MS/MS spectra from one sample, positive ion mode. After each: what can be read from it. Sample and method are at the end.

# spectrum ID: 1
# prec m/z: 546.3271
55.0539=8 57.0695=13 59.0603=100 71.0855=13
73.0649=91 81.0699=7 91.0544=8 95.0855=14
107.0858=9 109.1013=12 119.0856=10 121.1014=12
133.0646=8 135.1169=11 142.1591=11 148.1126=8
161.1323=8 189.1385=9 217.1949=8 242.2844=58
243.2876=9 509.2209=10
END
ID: Low-mass fragments fit 161.1323 C12H17+, 148.1126 C10H14N+, 142.1591 C9H20N+, 135.1169 C10H15+, 133.0646 C9H9O+, 121.1014 C9H13+, 119.0856 C9H11+, 109.1013 C8H13+, 107.0858 C8H11+, 95.0855 C7H11+, 91.0544 C7H7+, 81.0699 C6H9+, 73.0649 C4H9O+, 71.0855 C5H11+, 59.0603 C2H7N2+, 57.0695 C4H9+, 55.0539 C4H7+. Formula: undetermined. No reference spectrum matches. Retention 13.4 min.

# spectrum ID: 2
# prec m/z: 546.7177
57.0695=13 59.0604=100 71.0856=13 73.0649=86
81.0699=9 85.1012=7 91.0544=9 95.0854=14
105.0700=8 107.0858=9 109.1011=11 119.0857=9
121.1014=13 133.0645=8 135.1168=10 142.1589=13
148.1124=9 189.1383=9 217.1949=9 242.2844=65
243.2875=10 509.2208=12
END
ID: Low-mass fragments fit 148.1124 C10H14N+, 142.1589 C9H20N+, 135.1168 C10H15+, 133.0645 C9H9O+, 121.1014 C9H13+, 119.0857 C9H11+, 109.1011 C8H13+, 107.0858 C8H11+, 105.0700 C8H9+, 95.0854 C7H11+, 91.0544 C7H7+, 85.1012 C6H13+, 81.0699 C6H9+, 73.0649 C4H9O+, 71.0856 C5H11+, 59.0604 C2H7N2+, 57.0695 C4H9+. Formula: undetermined. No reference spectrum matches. Retention 13.4 min.

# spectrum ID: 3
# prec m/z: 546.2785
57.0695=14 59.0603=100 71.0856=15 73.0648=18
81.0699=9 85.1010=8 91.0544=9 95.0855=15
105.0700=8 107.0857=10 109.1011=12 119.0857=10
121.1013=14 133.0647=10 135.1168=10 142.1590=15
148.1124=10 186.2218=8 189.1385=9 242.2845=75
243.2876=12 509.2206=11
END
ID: Low-mass fragments fit 148.1124 C10H14N+, 142.1590 C9H20N+, 135.1168 C10H15+, 121.1013 C9H13+, 119.0857 C9H11+, 109.1011 C8H13+, 107.0857 C8H11+, 105.0700 C8H9+, 95.0855 C7H11+, 91.0544 C7H7+, 85.1010 C6H13+, 81.0699 C6H9+, 73.0648 C4H9O+, 71.0856 C5H11+, 59.0603 C2H7N2+, 57.0695 C4H9+. Formula: undetermined. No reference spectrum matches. Retention 13.4 min.

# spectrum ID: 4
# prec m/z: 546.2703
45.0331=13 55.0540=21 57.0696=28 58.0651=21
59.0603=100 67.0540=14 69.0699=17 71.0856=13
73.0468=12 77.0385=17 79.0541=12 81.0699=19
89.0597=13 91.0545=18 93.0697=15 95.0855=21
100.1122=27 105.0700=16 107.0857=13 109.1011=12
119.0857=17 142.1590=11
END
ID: Low-mass fragments fit 142.1590 C9H20N+, 119.0857 C9H11+, 109.1011 C8H13+, 107.0857 C8H11+, 105.0700 C8H9+, 100.1122 C6H14N+, 95.0855 C7H11+, 93.0697 C7H9+, 91.0545 C7H7+, 89.0597 C4H9O2+, 81.0699 C6H9+, 79.0541 C6H7+, 77.0385 C6H5+, 71.0856 C5H11+, 69.0699 C5H9+, 67.0540 C5H7+, 59.0603 C2H7N2+, 58.0651 C3H8N+, 57.0696 C4H9+, 55.0540 C4H7+, 45.0331 C2H5O+. Possible markers: 91.0545 (benzyl or tropylium). Candidate ion formulas, none certain: C30H36N5O5+ (score 0.11, explains 96%). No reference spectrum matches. Retention 13.4 min.

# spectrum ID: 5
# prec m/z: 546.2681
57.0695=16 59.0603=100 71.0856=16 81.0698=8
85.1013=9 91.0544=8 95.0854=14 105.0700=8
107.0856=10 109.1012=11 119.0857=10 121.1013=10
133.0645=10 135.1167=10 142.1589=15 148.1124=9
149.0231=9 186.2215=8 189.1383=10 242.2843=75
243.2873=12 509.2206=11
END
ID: Low-mass fragments fit 149.0231 C8H5O3+, 148.1124 C10H14N+, 142.1589 C9H20N+, 135.1167 C10H15+, 133.0645 C9H9O+, 121.1013 C9H13+, 119.0857 C9H11+, 109.1012 C8H13+, 107.0856 C8H11+, 105.0700 C8H9+, 95.0854 C7H11+, 91.0544 C7H7+, 85.1013 C6H13+, 81.0698 C6H9+, 71.0856 C5H11+, 59.0603 C2H7N2+, 57.0695 C4H9+. Formula: undetermined. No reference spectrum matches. Retention 13.5 min.

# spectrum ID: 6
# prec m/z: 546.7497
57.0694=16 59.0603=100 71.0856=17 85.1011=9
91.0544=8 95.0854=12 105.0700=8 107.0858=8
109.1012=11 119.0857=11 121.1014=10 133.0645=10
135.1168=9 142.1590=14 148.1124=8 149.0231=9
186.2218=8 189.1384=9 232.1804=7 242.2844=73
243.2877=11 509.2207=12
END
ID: Low-mass fragments fit 149.0231 C8H5O3+, 148.1124 C10H14N+, 142.1590 C9H20N+, 135.1168 C10H15+, 133.0645 C9H9O+, 121.1014 C9H13+, 119.0857 C9H11+, 109.1012 C8H13+, 107.0858 C8H11+, 105.0700 C8H9+, 95.0854 C7H11+, 91.0544 C7H7+, 85.1011 C6H13+, 71.0856 C5H11+, 59.0603 C2H7N2+. Formula: undetermined. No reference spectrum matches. Retention 13.5 min.

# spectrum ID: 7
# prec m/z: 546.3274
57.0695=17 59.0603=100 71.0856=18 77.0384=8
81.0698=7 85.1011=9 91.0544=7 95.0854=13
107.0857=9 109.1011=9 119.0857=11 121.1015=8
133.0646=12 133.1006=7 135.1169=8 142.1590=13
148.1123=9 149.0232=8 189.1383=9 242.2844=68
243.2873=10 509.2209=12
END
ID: Low-mass fragments fit 149.0232 C8H5O3+, 148.1123 C10H14N+, 142.1590 C9H20N+, 135.1169 C10H15+, 133.0646 C9H9O+, 121.1015 C9H13+, 119.0857 C9H11+, 109.1011 C8H13+, 107.0857 C8H11+, 95.0854 C7H11+, 91.0544 C7H7+, 85.1011 C6H13+, 81.0698 C6H9+, 77.0384 C6H5+, 71.0856 C5H11+, 59.0603 C2H7N2+, 57.0695 C4H9+. Formula: undetermined. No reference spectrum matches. Retention 13.5 min.

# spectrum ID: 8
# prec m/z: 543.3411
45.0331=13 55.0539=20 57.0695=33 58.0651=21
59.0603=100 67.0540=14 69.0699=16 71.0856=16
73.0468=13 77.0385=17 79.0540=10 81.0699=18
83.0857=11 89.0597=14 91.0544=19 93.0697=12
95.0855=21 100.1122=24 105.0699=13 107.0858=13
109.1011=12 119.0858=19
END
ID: Low-mass fragments fit 119.0858 C9H11+, 109.1011 C8H13+, 107.0858 C8H11+, 105.0699 C8H9+, 100.1122 C6H14N+, 95.0855 C7H11+, 93.0697 C7H9+, 91.0544 C7H7+, 89.0597 C4H9O2+, 83.0857 C6H11+, 81.0699 C6H9+, 79.0540 C6H7+, 77.0385 C6H5+, 71.0856 C5H11+, 69.0699 C5H9+, 67.0540 C5H7+, 59.0603 C2H7N2+, 58.0651 C3H8N+, 57.0695 C4H9+, 55.0539 C4H7+, 45.0331 C2H5O+. Possible markers: 91.0544 (benzyl or tropylium). Formula: undetermined. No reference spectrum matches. Retention 13.5 min.

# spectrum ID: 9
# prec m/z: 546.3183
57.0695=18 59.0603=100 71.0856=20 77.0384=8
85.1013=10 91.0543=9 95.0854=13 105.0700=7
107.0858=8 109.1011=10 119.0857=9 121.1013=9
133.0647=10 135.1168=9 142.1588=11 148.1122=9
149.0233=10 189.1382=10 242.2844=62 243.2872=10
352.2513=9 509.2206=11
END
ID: Low-mass fragments fit 148.1122 C10H14N+, 142.1588 C9H20N+, 135.1168 C10H15+, 121.1013 C9H13+, 119.0857 C9H11+, 109.1011 C8H13+, 107.0858 C8H11+, 105.0700 C8H9+, 95.0854 C7H11+, 91.0543 C7H7+, 85.1013 C6H13+, 77.0384 C6H5+, 71.0856 C5H11+, 59.0603 C2H7N2+, 57.0695 C4H9+. Formula: undetermined. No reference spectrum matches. Retention 13.5 min.

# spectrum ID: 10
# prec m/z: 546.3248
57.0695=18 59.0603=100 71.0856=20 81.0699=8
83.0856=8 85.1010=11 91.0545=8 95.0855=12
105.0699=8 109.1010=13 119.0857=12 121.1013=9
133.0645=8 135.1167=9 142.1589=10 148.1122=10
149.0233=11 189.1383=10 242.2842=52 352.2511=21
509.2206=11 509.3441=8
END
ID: Low-mass fragments fit 148.1122 C10H14N+, 142.1589 C9H20N+, 135.1167 C10H15+, 133.0645 C9H9O+, 121.1013 C9H13+, 119.0857 C9H11+, 109.1010 C8H13+, 105.0699 C8H9+, 95.0855 C7H11+, 91.0545 C7H7+, 85.1010 C6H13+, 83.0856 C6H11+, 81.0699 C6H9+, 71.0856 C5H11+, 59.0603 C2H7N2+, 57.0695 C4H9+. Formula: undetermined. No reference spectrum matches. Retention 13.5 min.

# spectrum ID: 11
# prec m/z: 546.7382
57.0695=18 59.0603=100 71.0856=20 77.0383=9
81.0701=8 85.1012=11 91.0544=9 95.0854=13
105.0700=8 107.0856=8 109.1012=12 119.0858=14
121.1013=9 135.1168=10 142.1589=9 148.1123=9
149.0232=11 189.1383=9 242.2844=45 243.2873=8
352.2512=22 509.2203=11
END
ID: Low-mass fragments fit 148.1123 C10H14N+, 142.1589 C9H20N+, 135.1168 C10H15+, 121.1013 C9H13+, 119.0858 C9H11+, 109.1012 C8H13+, 107.0856 C8H11+, 105.0700 C8H9+, 95.0854 C7H11+, 91.0544 C7H7+, 85.1012 C6H13+, 81.0701 C6H9+, 77.0383 C6H5+, 71.0856 C5H11+, 59.0603 C2H7N2+, 57.0695 C4H9+. Formula: undetermined. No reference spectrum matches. Retention 13.5 min.

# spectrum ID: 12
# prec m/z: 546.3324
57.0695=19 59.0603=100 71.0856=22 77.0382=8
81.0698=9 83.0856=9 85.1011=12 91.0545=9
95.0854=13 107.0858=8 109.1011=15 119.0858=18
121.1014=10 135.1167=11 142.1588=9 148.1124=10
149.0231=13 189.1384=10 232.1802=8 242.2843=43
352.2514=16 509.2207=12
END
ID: Low-mass fragments fit 149.0231 C8H5O3+, 148.1124 C10H14N+, 142.1588 C9H20N+, 135.1167 C10H15+, 121.1014 C9H13+, 119.0858 C9H11+, 109.1011 C8H13+, 107.0858 C8H11+, 95.0854 C7H11+, 91.0545 C7H7+, 85.1011 C6H13+, 83.0856 C6H11+, 81.0698 C6H9+, 77.0382 C6H5+, 71.0856 C5H11+, 59.0603 C2H7N2+, 57.0695 C4H9+. Candidate ion formulas, none certain: C33H44N3O4+ (score 0.33, explains 96%). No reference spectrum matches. Retention 13.6 min.

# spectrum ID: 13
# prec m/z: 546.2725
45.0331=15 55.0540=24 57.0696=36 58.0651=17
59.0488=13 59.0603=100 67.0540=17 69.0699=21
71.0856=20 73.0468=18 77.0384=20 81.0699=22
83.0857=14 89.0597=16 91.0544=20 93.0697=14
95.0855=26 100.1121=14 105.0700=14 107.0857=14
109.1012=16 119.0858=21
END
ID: Low-mass fragments fit 119.0858 C9H11+, 109.1012 C8H13+, 107.0857 C8H11+, 105.0700 C8H9+, 100.1121 C6H14N+, 95.0855 C7H11+, 93.0697 C7H9+, 91.0544 C7H7+, 89.0597 C4H9O2+, 83.0857 C6H11+, 81.0699 C6H9+, 77.0384 C6H5+, 71.0856 C5H11+, 69.0699 C5H9+, 67.0540 C5H7+, 59.0603 C2H7N2+, 59.0488 C3H7O+, 58.0651 C3H8N+, 57.0696 C4H9+, 55.0540 C4H7+, 45.0331 C2H5O+. Possible markers: 91.0544 (benzyl or tropylium), 89.0597 (polyethylene glycol unit). Formula: undetermined. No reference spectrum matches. Retention 13.6 min.

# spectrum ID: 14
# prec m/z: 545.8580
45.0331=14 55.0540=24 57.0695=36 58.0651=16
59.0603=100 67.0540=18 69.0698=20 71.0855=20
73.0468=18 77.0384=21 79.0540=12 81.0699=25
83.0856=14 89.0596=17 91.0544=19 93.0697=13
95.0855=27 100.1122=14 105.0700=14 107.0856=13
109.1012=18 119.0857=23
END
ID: Low-mass fragments fit 119.0857 C9H11+, 109.1012 C8H13+, 107.0856 C8H11+, 105.0700 C8H9+, 100.1122 C6H14N+, 95.0855 C7H11+, 93.0697 C7H9+, 91.0544 C7H7+, 89.0596 C4H9O2+, 83.0856 C6H11+, 81.0699 C6H9+, 79.0540 C6H7+, 77.0384 C6H5+, 71.0855 C5H11+, 69.0698 C5H9+, 67.0540 C5H7+, 59.0603 C2H7N2+, 58.0651 C3H8N+, 57.0695 C4H9+, 55.0540 C4H7+, 45.0331 C2H5O+. Possible markers: 91.0544 (benzyl or tropylium), 89.0596 (polyethylene glycol unit). Formula: undetermined. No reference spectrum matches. Retention 13.6 min.

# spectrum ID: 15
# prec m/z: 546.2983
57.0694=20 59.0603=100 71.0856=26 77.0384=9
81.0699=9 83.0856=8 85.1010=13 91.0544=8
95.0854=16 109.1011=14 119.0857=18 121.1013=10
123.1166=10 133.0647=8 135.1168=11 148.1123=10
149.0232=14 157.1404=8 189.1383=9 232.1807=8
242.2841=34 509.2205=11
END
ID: Low-mass fragments fit 148.1123 C10H14N+, 135.1168 C10H15+, 133.0647 C9H9O+, 123.1166 C9H15+, 121.1013 C9H13+, 119.0857 C9H11+, 109.1011 C8H13+, 95.0854 C7H11+, 91.0544 C7H7+, 85.1010 C6H13+, 83.0856 C6H11+, 81.0699 C6H9+, 77.0384 C6H5+, 71.0856 C5H11+, 59.0603 C2H7N2+. Formula: undetermined. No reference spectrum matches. Retention 13.6 min.

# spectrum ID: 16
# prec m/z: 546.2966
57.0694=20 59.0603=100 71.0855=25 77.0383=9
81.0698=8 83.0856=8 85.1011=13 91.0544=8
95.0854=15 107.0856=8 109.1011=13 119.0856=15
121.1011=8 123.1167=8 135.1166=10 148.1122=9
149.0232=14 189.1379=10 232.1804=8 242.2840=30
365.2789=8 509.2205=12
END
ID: Low-mass fragments fit 148.1122 C10H14N+, 135.1166 C10H15+, 123.1167 C9H15+, 121.1011 C9H13+, 119.0856 C9H11+, 109.1011 C8H13+, 107.0856 C8H11+, 95.0854 C7H11+, 91.0544 C7H7+, 85.1011 C6H13+, 83.0856 C6H11+, 81.0698 C6H9+, 77.0383 C6H5+, 71.0855 C5H11+, 59.0603 C2H7N2+, 57.0694 C4H9+. Formula: undetermined. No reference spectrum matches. Retention 13.6 min.

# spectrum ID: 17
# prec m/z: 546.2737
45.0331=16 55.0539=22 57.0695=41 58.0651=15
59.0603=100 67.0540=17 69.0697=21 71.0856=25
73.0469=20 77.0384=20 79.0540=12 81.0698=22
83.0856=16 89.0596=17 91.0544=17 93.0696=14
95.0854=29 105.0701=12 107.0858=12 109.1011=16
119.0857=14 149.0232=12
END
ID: Low-mass fragments fit 149.0232 C8H5O3+, 119.0857 C9H11+, 109.1011 C8H13+, 107.0858 C8H11+, 105.0701 C8H9+, 95.0854 C7H11+, 93.0696 C7H9+, 91.0544 C7H7+, 89.0596 C4H9O2+, 83.0856 C6H11+, 81.0698 C6H9+, 79.0540 C6H7+, 77.0384 C6H5+, 71.0856 C5H11+, 69.0697 C5H9+, 67.0540 C5H7+, 59.0603 C2H7N2+, 58.0651 C3H8N+, 57.0695 C4H9+, 55.0539 C4H7+, 45.0331 C2H5O+. Possible markers: 91.0544 (benzyl or tropylium), 89.0596 (polyethylene glycol unit). Formula: undetermined. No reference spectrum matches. Retention 13.6 min.

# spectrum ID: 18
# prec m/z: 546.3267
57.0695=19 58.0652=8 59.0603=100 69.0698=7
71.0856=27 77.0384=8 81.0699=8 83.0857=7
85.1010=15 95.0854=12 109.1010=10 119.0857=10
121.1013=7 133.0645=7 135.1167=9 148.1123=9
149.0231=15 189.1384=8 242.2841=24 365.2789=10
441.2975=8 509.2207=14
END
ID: Low-mass fragments fit 149.0231 C8H5O3+, 148.1123 C10H14N+, 135.1167 C10H15+, 133.0645 C9H9O+, 121.1013 C9H13+, 119.0857 C9H11+, 109.1010 C8H13+, 95.0854 C7H11+, 85.1010 C6H13+, 83.0857 C6H11+, 81.0699 C6H9+, 77.0384 C6H5+, 71.0856 C5H11+, 69.0698 C5H9+, 59.0603 C2H7N2+, 58.0652 C3H8N+, 57.0695 C4H9+. Possible markers: 149.0231 (phthalate). Formula: undetermined. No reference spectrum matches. Retention 13.6 min.

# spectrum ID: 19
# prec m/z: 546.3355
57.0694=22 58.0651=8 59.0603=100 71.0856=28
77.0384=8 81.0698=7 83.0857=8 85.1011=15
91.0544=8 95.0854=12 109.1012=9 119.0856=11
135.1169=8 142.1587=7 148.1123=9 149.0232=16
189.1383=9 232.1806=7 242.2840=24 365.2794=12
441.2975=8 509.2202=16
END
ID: Low-mass fragments fit 149.0232 C8H5O3+, 148.1123 C10H14N+, 142.1587 C9H20N+, 135.1169 C10H15+, 119.0856 C9H11+, 109.1012 C8H13+, 95.0854 C7H11+, 91.0544 C7H7+, 85.1011 C6H13+, 83.0857 C6H11+, 81.0698 C6H9+, 77.0384 C6H5+, 71.0856 C5H11+, 59.0603 C2H7N2+, 58.0651 C3H8N+. Possible markers: 149.0232 (phthalate). Candidate ion formulas, none certain: C30H48N3O4S+ (score 0.09, explains 85%). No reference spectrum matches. Retention 13.6 min.

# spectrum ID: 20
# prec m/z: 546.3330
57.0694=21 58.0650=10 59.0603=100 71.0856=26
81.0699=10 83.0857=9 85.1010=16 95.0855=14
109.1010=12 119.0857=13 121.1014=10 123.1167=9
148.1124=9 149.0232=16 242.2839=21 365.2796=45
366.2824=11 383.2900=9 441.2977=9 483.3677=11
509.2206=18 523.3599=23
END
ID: Low-mass fragments fit 149.0232 C8H5O3+, 148.1124 C10H14N+, 123.1167 C9H15+, 121.1014 C9H13+, 119.0857 C9H11+, 109.1010 C8H13+, 95.0855 C7H11+, 85.1010 C6H13+, 83.0857 C6H11+, 81.0699 C6H9+, 71.0856 C5H11+, 59.0603 C2H7N2+, 58.0650 C3H8N+, 57.0694 C4H9+. Possible markers: 149.0232 (phthalate). Formula: undetermined. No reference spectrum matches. Retention 13.7 min.

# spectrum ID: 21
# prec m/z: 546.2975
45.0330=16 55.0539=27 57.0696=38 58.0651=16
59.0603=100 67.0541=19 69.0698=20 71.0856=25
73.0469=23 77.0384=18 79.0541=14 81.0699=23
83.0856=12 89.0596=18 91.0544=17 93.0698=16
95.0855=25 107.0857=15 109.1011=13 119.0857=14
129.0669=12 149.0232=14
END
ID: Low-mass fragments fit 149.0232 C8H5O3+, 119.0857 C9H11+, 109.1011 C8H13+, 107.0857 C8H11+, 95.0855 C7H11+, 93.0698 C7H9+, 91.0544 C7H7+, 89.0596 C4H9O2+, 83.0856 C6H11+, 81.0699 C6H9+, 79.0541 C6H7+, 77.0384 C6H5+, 71.0856 C5H11+, 69.0698 C5H9+, 67.0541 C5H7+, 59.0603 C2H7N2+, 58.0651 C3H8N+, 57.0696 C4H9+, 55.0539 C4H7+. Possible markers: 91.0544 (benzyl or tropylium), 89.0596 (polyethylene glycol unit). Formula: undetermined. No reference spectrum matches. Retention 13.7 min.

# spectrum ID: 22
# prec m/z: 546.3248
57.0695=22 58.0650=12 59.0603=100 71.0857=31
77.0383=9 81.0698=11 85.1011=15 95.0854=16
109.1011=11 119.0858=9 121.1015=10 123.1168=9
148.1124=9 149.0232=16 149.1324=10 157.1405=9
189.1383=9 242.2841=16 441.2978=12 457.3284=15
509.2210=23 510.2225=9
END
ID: Low-mass fragments fit 149.1324 C11H17+, 149.0232 C8H5O3+, 148.1124 C10H14N+, 123.1168 C9H15+, 121.1015 C9H13+, 119.0858 C9H11+, 109.1011 C8H13+, 95.0854 C7H11+, 85.1011 C6H13+, 81.0698 C6H9+, 77.0383 C6H5+, 71.0857 C5H11+, 59.0603 C2H7N2+, 58.0650 C3H8N+, 57.0695 C4H9+. Possible markers: 149.0232 (phthalate). Formula: undetermined. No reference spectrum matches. Retention 13.7 min.

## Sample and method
Study organism: Water
Material: drinking water passive sampler extract
Method: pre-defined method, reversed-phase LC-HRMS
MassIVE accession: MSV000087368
